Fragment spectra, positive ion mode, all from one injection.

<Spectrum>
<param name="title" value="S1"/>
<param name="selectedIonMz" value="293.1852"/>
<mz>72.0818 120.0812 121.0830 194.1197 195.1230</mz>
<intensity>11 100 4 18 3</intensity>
<ion>"C4H10N+" "C8H10N+" "" "" ""</ion>
</Spectrum>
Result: C16H25N2O3+; most likely C16H24N2O3 as [M+H]+. No structure assigned. Class: Carboxylic acids and derivatives. A better scan would help confirm this. (p = 0.74). It comes off at 4.2 min.
Chance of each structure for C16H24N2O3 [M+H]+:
- 0.05 COC(=O)C(Cc1ccccc1)NC(=O)C(N)CC(C)C
- 0.03 2-(7-aminoheptanoylamino)-3-phenylpropanoic acid, NCCCCCCC(=O)NC(Cc1ccccc1)C(=O)O
- 0.03 COC(=O)C(CC(C)C)NC(=O)C(N)Cc1ccccc1
- 0.89 none of these

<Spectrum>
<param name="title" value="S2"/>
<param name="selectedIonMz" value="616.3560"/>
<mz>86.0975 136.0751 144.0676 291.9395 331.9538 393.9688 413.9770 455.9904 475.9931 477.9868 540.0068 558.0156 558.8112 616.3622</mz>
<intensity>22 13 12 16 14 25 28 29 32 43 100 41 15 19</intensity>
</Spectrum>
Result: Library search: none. No formula scored well. It comes off at 4.5 min.

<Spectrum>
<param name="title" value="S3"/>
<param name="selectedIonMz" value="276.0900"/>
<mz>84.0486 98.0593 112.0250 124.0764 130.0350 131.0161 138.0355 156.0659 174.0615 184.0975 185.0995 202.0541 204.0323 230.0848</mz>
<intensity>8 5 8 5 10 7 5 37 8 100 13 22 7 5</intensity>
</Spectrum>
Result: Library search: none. Candidate ion formulas, none certain: C11H18NO5S+ 0.61. Top candidate: [M+H]+ of C11H17NO5S. If C11H18NO5S+: assigned ions: 230.0848 C10H16NO3S+, 204.0323 C7H10NO4S+, 202.0541 C8H12NO3S+, 184.0975 C9H14NO3+, 156.0659 C7H10NO3+, 131.0161 C5H7O2S+, 124.0764 C7H10NO+, 112.0250 CH6NO5+. It comes off at 4.5 min.

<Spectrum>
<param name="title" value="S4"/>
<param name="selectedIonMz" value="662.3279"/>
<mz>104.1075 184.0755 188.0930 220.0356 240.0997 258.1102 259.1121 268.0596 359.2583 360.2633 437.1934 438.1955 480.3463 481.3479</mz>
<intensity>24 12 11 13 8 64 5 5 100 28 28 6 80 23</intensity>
<ion>"C5H14NO+" "C12H10NO+" "C8H14NO4+" "" "C8H19NO5P+" "C8H21NO6P+" "" "C8H15NO7P+" "C23H35O3+" "" "C19H34O9P+" "" "" ""</ion>
</Spectrum>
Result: Ion formula probably C31H53NO12P+. A better scan would help confirm this. (p = 0.67). It comes off at 6.3 min.
Chance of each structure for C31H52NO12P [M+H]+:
- 0.11 CCC=CCC=CCC=CCC=CCC=CCCCC(=O)OC(CO)COP(=O)(O)OCCNCC1(O)OCC(O)C(O)C1O (in silico)
- 0.03 CCC=CCC=CCC=CCC=CCC=CCCCC(=O)OCC(O)COP(=O)(O)OCCNCC1(O)OCC(O)C(O)C1O (in silico)
- 0.86 none of these

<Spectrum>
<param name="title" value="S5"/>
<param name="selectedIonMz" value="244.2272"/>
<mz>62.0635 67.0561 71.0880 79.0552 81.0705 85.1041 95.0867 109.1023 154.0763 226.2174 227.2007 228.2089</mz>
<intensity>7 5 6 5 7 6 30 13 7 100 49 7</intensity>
<ion>"" "" "" "C6H7+" "C6H9+" "" "C7H11+" "C8H13+" "" "C14H28NO+ loss of H2O" "C14H27O2+ loss of NH3" ""</ion>
</Spectrum>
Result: [M+H]+ of C14H29NO2; a weak lead is N-lauroylethanolamine, CCCCCCCCCCCC(=O)NCCO or something close to it. Class: Organonitrogen compounds. (p = 0.62). It comes off at 6.4 min.
Chance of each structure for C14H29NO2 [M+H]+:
- 0.62 N-lauroylethanolamine, CCCCCCCCCCCC(=O)NCCO
- 0.07 N-(3-hydroxypropyl)undecanamide, CCCCCCCCCCC(=O)NCCCO
- 0.31 none of these

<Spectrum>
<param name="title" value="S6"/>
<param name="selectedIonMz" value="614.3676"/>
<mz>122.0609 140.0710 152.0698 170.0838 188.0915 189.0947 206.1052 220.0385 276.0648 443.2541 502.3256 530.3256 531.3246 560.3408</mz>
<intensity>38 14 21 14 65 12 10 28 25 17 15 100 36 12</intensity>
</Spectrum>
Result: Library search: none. No formula scored well. Low-mass fragments fit 140.0710 C7H10NO2+, 122.0609 C7H8NO+. It comes off at 7.3 min.

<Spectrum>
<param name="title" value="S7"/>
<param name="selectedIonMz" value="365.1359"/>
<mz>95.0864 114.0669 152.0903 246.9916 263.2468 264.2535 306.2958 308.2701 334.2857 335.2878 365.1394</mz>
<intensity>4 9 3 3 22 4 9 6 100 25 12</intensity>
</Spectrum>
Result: Composition C20H22NaO5+; not identified further. Another ion of the same compound would help confirm this. Some main peaks are unassigned, so the spectrum may be mixed. It comes off at 7.3 min.

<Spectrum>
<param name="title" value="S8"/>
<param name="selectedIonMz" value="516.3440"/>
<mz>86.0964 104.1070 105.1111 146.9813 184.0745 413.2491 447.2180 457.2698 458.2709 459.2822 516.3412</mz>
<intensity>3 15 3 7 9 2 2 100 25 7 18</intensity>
<ion>"" "C5H14NO+" "" "C2H5NaO4P+" "" "" "" "C22H43NaO6P+ loss of C3H9N" "" "" "C25H52NNaO6P+ (precursor)"</ion>
</Spectrum>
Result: C25H52NNaO6P+; most likely C25H52NO6P as [M+Na]+. No structure assigned. Class: Glycerophospholipids. (p = 0.90). It comes off at 7.4 min.

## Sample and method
Source given for the study: food metagenome
MS platform: maXis
Study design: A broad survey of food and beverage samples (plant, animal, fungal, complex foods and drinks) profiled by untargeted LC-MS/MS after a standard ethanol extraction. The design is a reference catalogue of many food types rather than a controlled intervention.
Extract: ethanol-water (19:1)
Method: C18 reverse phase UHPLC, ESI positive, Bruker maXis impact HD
Setting: solid material, frozen
Material: Elk
Title: GFOP - Food - Beverage - Data set 1
